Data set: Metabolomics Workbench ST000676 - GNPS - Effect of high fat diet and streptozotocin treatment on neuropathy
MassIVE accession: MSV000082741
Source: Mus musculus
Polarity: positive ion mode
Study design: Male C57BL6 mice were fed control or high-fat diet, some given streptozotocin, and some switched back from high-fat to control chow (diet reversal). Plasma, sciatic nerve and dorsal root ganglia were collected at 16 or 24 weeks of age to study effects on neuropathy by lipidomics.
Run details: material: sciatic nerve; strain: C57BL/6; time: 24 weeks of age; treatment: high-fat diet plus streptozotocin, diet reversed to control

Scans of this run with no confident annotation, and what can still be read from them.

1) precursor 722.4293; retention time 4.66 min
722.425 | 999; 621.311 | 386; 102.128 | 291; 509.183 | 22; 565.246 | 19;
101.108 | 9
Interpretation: Fragments with one fitting formula: 102.128 C6H16N+. Formula candidates: C35H64NO14+ (score 0.27, explains 90%).

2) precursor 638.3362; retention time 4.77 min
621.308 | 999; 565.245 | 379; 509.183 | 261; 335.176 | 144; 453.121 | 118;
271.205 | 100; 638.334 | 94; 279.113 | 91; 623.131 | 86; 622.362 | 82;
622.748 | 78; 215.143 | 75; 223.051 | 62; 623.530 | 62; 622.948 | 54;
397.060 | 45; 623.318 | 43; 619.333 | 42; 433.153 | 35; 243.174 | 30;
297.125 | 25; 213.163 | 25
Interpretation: Tentative composition C33H54NO7P2+. Confidence 0.59.
Peak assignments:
- 215.143 C15H19O+
- 271.205 C19H27O+
- 397.060 C17H19O7P2+
- 453.121 C21H27O7P2+ (C12H27N lost)
- 509.183 C25H35O7P2+ (C8H19N lost)
- 565.245 C29H43O7P2+ (C4H11N lost)
- 621.308 C33H51O7P2+ (NH3 lost)
- 638.334 precursor
Candidates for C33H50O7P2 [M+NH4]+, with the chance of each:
- CC(C)(C)c1ccc(OP2OCC3(CO2)COP(=O)(Oc2ccc(C(C)(C)C)cc2C(C)(C)C)OC3)c(C(C)(C)C)c1, p=0.39
- none of these, p=0.61

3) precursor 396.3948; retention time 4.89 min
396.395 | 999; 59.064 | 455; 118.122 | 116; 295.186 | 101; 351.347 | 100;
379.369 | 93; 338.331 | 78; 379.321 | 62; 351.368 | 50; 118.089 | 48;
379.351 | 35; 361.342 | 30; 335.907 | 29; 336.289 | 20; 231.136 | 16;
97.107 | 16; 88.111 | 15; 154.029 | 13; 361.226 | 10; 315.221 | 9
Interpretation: Losses from the precursor: NH3 to 379.369. Fragments with one fitting formula: 118.122 C6H16NO+.

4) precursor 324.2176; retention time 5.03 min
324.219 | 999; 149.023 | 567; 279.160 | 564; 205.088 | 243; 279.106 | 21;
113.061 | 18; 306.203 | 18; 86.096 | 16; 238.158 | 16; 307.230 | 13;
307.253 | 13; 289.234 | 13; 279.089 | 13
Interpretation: Tentative composition C18H30NO4+. A better scan would help confirm this. Confidence 0.65.
Peak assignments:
- 149.023 C8H5O3+ (C10H25NO lost)
- 279.160 C16H23O4+ (C2H7N lost)
- 324.219 precursor

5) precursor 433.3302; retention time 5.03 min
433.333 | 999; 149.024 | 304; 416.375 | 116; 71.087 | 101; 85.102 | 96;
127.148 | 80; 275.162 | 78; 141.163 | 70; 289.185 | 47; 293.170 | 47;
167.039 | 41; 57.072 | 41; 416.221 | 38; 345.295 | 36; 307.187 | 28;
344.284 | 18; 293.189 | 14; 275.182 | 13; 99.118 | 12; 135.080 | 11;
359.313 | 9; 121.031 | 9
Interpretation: C27H45O4+; most likely C27H44O4 as [M+H]+. No structure assigned. A better scan would help confirm this. Confidence 0.92.
Peak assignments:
- 85.102 C6H13+
- 127.148 C9H19+
- 141.163 C10H21+
- 149.024 C8H5O3+
- 433.333 precursor
Candidates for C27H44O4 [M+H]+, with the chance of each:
- 2-O-decyl 1-O-nonyl benzene-1,2-dicarboxylate, CCCCCCCCCCOC(=O)c1ccccc1C(=O)OCCCCCCCCC, p=0.13
- none of these, p=0.87

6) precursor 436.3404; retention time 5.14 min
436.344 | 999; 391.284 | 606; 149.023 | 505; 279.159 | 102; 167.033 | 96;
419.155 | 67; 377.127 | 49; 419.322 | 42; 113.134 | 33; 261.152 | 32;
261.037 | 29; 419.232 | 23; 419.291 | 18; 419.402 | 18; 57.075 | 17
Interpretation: Ion formula C26H46NO4+; adduct and structure open. A better scan would help confirm this. Confidence 0.90.
Peak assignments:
- 149.023 C8H5O3+
- 279.159 C16H23O4+ (C10H23N lost)
- 391.284 C24H39O4+ (C2H7N lost)
- 436.344 precursor
Candidates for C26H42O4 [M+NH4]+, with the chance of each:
- Diisononyl phthalate, CC(C)CCCCCCOC(=O)c1ccccc1C(=O)OCCCCCCC(C)C, p=0.18
- Dinonyl phthalate, CCCCCCCCCOC(=O)c1ccccc1C(=O)OCCCCCCCCC, p=0.04
- 2-(3-methylheptadecan-4-yloxycarbonyl)benzoic acid, CCCCCCCCCCCCCC(OC(=O)c1ccccc1C(=O)O)C(C)CC, p=0.03
- 2-(2-methylheptadecan-4-yloxycarbonyl)benzoic acid, CCCCCCCCCCCCCC(CC(C)C)OC(=O)c1ccccc1C(=O)O, p=0.03
- 2-(15-methylheptadecoxycarbonyl)benzoic acid, CCC(C)CCCCCCCCCCCCCCOC(=O)c1ccccc1C(=O)O, p=0.03
- none of these, p=0.69

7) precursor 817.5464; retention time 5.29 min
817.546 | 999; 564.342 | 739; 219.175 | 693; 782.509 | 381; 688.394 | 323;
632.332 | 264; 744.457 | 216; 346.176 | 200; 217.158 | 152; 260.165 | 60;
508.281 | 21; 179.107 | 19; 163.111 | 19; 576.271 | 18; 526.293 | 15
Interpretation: C48H73N4O7+; most likely C48H69N3O7 as [M+NH4]+. No structure assigned. Class: Benzene and substituted derivatives. Confidence 0.74.
Peak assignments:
- 217.158 C15H21O+
- 219.175 C15H23O+
- 260.165 C16H22NO2+
- 346.176 C18H24N3O4+
- 564.342 C33H46N3O5+
- 632.332 C36H46N3O7+ (C12H27N lost)
- 688.394 C40H54N3O7+ (C8H19N lost)
- 744.457 C44H62N3O7+ (C4H11N lost)
- 782.509 C48H68N3O6+ (H2O + NH3 lost)
- 817.546 precursor
Candidates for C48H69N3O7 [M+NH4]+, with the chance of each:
- CC(C)(C)c1cc(Cn2c(=O)n(Cc3cc(C(C)(C)C)c(O)c(C(C)(C)C)c3)c(=O)n(C(O)c3cc(C(C)(C)C)c(O)c(C(C)(C)C)c3)c2=O)cc(C(C)(C)C)c1O (in silico), p=0.12
- CC(C)(C)c1cc(Cn2c(=O)n(Cc3cc(C(C)(C)C)c(O)c(C(C)(C)C)c3)c(=O)n(Cc3cc(C(C)(C)C)c(O)c(C(C)(C)CO)c3)c2=O)cc(C(C)(C)C)c1O (in silico), p=0.04
- none of these, p=0.84

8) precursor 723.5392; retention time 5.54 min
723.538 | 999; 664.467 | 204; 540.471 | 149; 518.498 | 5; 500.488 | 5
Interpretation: A weak lead: SM 34:2;O2, C39H77N2O6P, [M+Na]+. Confidence 0.55.
Peak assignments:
- 664.467 C36H68NNaO6P+ (C3H9N lost)
- 723.538 precursor
